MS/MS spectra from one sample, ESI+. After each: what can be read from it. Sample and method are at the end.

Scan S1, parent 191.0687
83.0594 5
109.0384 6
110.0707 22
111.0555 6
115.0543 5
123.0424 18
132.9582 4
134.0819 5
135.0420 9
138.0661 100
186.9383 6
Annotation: Low-mass fragments fit 138.0661 C6H8N3O+, 111.0555 C5H7N2O+, 110.0707 C5H8N3+. Commonly read as 110.0707 (histidine immonium), though other structures fit. Formula: undetermined. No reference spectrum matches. Observed at 0.4 min.

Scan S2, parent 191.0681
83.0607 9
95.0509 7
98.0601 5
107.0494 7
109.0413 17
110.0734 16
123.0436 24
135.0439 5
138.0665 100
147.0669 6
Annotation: Low-mass fragments fit 147.0669 C7H7N4+, 138.0665 C6H8N3O+, 107.0494 C7H7O+, 83.0607 C4H7N2+. Formula: undetermined. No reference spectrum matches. Observed at 1.9 min.

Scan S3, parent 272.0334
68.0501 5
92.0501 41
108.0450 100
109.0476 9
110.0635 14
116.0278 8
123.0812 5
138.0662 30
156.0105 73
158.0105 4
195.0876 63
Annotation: Low-mass fragments fit 138.0662 C6H8N3O+, 108.0450 C6H6NO+, 92.0501 C6H6N+, 68.0501 C4H6N+. Formula: undetermined. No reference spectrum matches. Observed at 2.9 min.

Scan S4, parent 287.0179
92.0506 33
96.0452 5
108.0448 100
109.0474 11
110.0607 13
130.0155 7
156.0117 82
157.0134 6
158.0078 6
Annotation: Tentatively Sulfachloropyridazine, Nc1ccc(S(=O)(=O)Nc2ccc(Cl)nn2)cc1 (C10H9ClN4O2S, [M+H]+). The selected precursor is its M+2 isotope peak. Estimated probability 0.63. Observed at 3.2 min.

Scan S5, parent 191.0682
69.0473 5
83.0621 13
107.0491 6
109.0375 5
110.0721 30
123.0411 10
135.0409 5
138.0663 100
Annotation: Low-mass fragments fit 138.0663 C6H8N3O+, 107.0491 C7H7O+. Formula: undetermined. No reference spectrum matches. Observed at 4.2 min.

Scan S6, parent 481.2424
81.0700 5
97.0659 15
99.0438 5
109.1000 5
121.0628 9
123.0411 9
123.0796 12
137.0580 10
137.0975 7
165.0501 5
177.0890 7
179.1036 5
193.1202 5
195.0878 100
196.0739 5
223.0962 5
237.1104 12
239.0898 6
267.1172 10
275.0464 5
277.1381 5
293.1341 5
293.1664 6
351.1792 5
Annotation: Low-mass fragments fit 99.0438 C5H7O2+, 81.0700 C6H9+. Formula: undetermined. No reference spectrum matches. Observed at 6.3 min.

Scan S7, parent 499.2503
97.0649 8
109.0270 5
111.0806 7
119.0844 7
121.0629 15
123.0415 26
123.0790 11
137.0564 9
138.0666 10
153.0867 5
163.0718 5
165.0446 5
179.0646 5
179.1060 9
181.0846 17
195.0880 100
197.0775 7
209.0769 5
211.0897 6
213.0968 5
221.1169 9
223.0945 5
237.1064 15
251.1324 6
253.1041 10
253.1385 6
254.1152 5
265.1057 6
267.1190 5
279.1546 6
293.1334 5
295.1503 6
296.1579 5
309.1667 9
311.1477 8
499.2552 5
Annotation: Low-mass fragments fit 138.0666 C6H8N3O+, 111.0806 C7H11O+, 97.0649 C6H9O+. Formula: undetermined. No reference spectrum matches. Observed at 6.4 min.

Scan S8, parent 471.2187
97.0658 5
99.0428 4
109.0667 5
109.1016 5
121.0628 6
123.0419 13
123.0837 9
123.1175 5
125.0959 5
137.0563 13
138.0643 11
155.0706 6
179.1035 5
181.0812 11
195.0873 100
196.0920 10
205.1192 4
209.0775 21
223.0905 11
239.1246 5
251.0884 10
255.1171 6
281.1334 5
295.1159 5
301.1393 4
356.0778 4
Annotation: Low-mass fragments fit 155.0706 C8H11O3+, 125.0959 C8H13O+, 109.1016 C8H13+. Formula: undetermined. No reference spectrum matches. Observed at 6.9 min.

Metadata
Mass spectrometer: maXis
Preparation in this study: C18 reversed-phase UHPLC with Bruker maXis Impact, positive polarity LC-MS/MS.
Material: standard mix
Run type: standard
Data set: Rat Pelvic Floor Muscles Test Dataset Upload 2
